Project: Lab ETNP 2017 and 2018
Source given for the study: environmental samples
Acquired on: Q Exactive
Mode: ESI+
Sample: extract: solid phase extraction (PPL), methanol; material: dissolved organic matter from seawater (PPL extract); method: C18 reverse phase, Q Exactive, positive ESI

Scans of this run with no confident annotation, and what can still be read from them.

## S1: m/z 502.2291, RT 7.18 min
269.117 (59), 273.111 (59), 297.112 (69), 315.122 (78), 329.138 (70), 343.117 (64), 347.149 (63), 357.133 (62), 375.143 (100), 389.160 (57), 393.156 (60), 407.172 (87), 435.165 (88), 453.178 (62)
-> Likely calcium adduct ion: CaC18H39N4O8Na+. (p = 0.50)

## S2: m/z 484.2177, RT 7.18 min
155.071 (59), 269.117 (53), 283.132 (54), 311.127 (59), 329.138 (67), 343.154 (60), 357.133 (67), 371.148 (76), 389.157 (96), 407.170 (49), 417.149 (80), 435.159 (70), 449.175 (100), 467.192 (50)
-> Ion formula C23H34NO10+; adduct and structure open. (p = 1.00).
Fragment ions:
- 155.071 = C8H11O3+
- 343.154 = C20H23O5+
- 357.133 = C20H21O6+
- 371.148 = C21H23O6+
- 407.170 = C21H27O8+
- 467.192 = C23H31O10+

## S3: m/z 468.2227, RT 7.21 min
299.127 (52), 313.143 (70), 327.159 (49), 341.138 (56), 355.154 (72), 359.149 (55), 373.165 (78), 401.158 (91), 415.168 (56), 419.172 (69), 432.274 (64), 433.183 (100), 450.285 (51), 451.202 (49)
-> Ion formula C23H34NO9+; adduct and structure open. This scan alone may not settle the call.

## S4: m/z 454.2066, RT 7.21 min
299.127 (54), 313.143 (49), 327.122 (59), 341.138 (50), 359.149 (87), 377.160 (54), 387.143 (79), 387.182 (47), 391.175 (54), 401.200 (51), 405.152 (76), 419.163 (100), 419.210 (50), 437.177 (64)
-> Ion C22H32NO9+, likely [M+NH4]+ of C22H28O9; structure open. (p = 0.97).
Fragment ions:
- 313.143 = C19H21O4+
- 327.122 = C19H19O5+
- 341.138 = C20H21O5+
- 359.149 = C20H23O6+
- 377.160 = C20H25O7+
- 387.143 = C21H23O7+
- 391.175 = C21H27O7+

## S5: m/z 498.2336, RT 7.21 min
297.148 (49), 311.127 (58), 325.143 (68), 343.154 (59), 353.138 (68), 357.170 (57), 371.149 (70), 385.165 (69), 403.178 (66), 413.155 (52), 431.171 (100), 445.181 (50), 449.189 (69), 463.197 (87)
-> Ion C24H36NO10+, likely [M+NH4]+ of C24H32O10; structure open. (p = 0.84).
Fragment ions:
- 353.138 = C21H21O5+
- 357.170 = C21H25O5+
- 371.149 = C21H23O6+
- 385.165 = C22H25O6+
- 431.171 = C23H27O8+
- 463.197 = C24H31O9+

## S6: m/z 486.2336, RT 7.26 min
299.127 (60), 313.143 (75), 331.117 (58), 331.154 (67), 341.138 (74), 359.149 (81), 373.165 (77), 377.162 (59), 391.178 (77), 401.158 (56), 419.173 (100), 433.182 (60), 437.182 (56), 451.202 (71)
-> Ion C23H36NO10+, likely [M+NH4]+ of C23H32O10; structure open.

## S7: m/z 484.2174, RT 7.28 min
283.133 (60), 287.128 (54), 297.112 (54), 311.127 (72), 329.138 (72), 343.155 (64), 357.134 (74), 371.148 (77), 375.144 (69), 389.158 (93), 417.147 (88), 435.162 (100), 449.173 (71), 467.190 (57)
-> Ion formula C23H34NO10+; adduct and structure open. This scan alone may not settle the call. (p = 0.98).
Fragment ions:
- 287.128 = C17H19O4+
- 343.155 = C20H23O5+
- 357.134 = C20H21O6+
- 371.148 = C21H23O6+
- 375.144 = C20H23O7+
- 467.190 = C23H31O10+

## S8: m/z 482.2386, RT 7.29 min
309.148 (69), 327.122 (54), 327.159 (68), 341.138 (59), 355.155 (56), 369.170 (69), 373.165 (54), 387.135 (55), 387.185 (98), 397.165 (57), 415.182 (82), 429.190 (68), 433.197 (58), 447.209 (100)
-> Ion C24H36NO9+, likely [M+NH4]+ of C24H32O9; structure open. Some main peaks are unassigned, so the spectrum may be mixed.

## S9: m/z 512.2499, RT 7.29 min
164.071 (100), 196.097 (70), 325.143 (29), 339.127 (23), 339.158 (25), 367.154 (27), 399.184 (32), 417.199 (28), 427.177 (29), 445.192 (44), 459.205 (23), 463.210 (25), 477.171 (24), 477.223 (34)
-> Tentative composition C25H38NO10+. This scan alone may not settle the call.

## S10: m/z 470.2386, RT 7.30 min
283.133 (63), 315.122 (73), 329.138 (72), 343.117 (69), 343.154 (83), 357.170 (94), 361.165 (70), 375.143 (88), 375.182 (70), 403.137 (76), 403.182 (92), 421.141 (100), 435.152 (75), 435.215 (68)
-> Ion formula C23H36NO9+; adduct and structure open. Some main peaks are unassigned, so the spectrum may be mixed.

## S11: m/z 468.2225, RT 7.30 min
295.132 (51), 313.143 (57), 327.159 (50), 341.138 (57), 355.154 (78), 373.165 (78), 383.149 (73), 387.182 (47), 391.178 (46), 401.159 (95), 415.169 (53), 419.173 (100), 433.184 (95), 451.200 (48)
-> Ion C23H34NO9+, likely [M+NH4]+ of C23H30O9; structure open. (p = 0.95).
Fragment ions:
- 327.159 = C20H23O4+
- 341.138 = C20H21O5+
- 355.154 = C21H23O5+
- 373.165 = C21H25O6+
- 383.149 = C22H23O6+
- 401.159 = C22H25O7+

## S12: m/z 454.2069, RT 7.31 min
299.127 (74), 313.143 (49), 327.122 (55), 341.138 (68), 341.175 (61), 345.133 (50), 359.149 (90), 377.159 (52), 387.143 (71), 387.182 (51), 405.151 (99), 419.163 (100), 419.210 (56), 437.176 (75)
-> Ion C22H32NO9+, likely [M+NH4]+ of C22H28O9; structure open. (p = 0.98).
Fragment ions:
- 313.143 = C19H21O4+
- 327.122 = C19H19O5+
- 341.138 = C20H21O5+
- 341.175 = C21H25O4+
- 345.133 = C19H21O6+
- 359.149 = C20H23O6+
- 377.159 = C20H25O7+
- 387.143 = C21H23O7+

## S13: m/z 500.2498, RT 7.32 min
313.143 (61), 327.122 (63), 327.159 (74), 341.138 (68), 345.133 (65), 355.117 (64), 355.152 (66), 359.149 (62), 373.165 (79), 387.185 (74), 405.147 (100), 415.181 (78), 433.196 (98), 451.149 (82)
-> Ion formula C24H38NO10+; adduct and structure open. Another ion of the same compound would help confirm this. Some main peaks are unassigned, so the spectrum may be mixed.

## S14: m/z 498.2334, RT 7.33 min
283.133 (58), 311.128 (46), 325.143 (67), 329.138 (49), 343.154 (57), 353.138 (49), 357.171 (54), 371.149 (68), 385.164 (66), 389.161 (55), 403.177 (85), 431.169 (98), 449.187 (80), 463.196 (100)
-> Ion C24H36NO10+, likely [M+NH4]+ of C24H32O10; structure open.

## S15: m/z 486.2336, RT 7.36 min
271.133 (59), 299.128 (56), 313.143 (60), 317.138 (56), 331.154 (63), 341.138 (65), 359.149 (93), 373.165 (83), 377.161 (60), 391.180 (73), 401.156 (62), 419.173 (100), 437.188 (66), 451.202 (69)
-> Ion formula C23H36NO10+; adduct and structure open.
